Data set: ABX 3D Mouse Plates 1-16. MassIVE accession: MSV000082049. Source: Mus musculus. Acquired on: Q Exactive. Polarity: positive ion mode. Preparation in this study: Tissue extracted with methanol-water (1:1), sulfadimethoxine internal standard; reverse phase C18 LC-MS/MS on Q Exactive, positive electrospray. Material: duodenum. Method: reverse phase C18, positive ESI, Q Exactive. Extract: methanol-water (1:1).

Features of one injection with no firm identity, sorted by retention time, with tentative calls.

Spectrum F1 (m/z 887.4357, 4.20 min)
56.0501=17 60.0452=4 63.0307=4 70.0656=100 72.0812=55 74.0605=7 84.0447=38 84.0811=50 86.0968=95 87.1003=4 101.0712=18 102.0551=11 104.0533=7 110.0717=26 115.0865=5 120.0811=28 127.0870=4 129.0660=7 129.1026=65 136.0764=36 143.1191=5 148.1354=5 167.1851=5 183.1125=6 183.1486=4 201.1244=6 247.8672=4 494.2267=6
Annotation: C38H63N8O16+; most likely C38H62N8O16 as [M+H]+. No structure assigned. This scan alone may not settle the call. (p = 0.71).
Assigned peaks: m/z 56.0501 C3H6N+; m/z 60.0452 C2H6NO+; m/z 70.0656 C4H8N+; m/z 72.0812 C4H10N+; m/z 74.0605 C3H8NO+; m/z 84.0447 C4H6NO+; m/z 84.0811 C5H10N+; m/z 86.0968 C5H12N+; m/z 101.0712 C4H9N2O+; m/z 102.0551 C4H8NO2+; m/z 110.0717 C5H8N3+; m/z 115.0865 C5H11N2O+; m/z 120.0811 C8H10N+; m/z 127.0870 C6H11N2O+; m/z 129.0660 C5H9N2O2+; m/z 129.1026 C6H13N2O+; m/z 136.0764 C8H10NO+; m/z 143.1191 C7H15N2O+; m/z 183.1125 C9H15N2O2+; m/z 201.1244 C9H17N2O3+; m/z 494.2267 C22H32N5O8+

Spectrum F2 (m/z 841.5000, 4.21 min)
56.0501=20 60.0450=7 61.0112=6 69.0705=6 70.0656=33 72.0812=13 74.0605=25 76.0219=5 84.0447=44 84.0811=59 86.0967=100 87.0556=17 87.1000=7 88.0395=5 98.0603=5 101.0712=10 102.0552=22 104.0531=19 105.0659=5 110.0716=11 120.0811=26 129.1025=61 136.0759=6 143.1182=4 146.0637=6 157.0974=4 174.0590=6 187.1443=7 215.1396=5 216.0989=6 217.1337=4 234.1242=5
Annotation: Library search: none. Formula: undetermined. Fragments with one fitting formula: 136.0759 C8H10NO+, 129.1025 C6H13N2O+, 120.0811 C8H10N+, 110.0716 C5H8N3+, 105.0659 C3H9N2O2+, 102.0552 C4H8NO2+, 101.0712 C4H9N2O+, 88.0395 C3H6NO2+, 87.0556 C3H7N2O+, 86.0967 C5H12N+, 84.0811 C5H10N+, 84.0447 C4H6NO+, 74.0605 C3H8NO+, 72.0812 C4H10N+, 70.0656 C4H8N+, 69.0705 C5H9+, 60.0450 C2H6NO+, 56.0501 C3H6N+.

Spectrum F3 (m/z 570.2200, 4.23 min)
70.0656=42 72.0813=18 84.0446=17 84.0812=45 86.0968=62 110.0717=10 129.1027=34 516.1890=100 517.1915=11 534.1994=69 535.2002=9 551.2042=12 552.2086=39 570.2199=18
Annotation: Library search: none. Candidate ion formulas, none certain: C27H32N5O9+ 0.33. Neutral losses: H2O to 552.2086, 2 H2O to 534.1994, 3 H2O to 516.1890. Fragments with one fitting formula: 129.1027 C6H13N2O+, 110.0717 C5H8N3+, 86.0968 C5H12N+, 84.0812 C5H10N+, 84.0446 C4H6NO+, 72.0813 C4H10N+, 70.0656 C4H8N+.
